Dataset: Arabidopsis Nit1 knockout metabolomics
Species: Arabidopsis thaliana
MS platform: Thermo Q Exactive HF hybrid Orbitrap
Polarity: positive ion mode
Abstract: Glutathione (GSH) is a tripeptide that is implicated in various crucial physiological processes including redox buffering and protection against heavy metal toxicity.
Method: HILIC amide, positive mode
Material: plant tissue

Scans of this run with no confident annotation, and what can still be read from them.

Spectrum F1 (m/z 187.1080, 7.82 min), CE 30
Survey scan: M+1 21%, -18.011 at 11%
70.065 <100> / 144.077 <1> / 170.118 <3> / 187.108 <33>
Ion C8H15N2O3+, likely [M+H]+ of C8H14N2O3; structure open. Likely class: Carboxylic acids and derivatives. Estimated probability 0.87.
Candidates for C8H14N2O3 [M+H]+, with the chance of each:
  H-pro-ala-oh, CC(NC(=O)C1CCCN1)C(=O)O: 39%
  other: 61%
Assigned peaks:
  187.108 precursor
  70.065 C4H8N+

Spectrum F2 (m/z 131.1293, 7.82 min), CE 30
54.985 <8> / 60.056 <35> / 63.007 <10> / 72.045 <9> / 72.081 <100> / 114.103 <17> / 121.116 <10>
[M+H]+ of C5H14N4; probably Agmatine, N=C(N)NCCCCN or a near isomer. Estimated probability 0.85.
Candidates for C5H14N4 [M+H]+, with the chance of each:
  Agmatine, N=C(N)NCCCCN: 46%
  other: 54%
Assigned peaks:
  114.103 C5H12N3+
  72.081 C4H10N+

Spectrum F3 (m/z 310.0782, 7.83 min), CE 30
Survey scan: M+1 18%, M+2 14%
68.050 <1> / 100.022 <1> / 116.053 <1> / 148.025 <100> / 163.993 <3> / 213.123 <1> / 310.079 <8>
Best ion formula, uncertain: C11H20NO5S2+. Estimated probability 0.51.
Candidates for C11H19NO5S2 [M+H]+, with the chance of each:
  CSC=CCC(=N)SC1OC(CO)C(O)C(O)C1O (in silico): 12%
  other: 88%
Assigned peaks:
  310.079 precursor
  148.025 C5H10NS2+
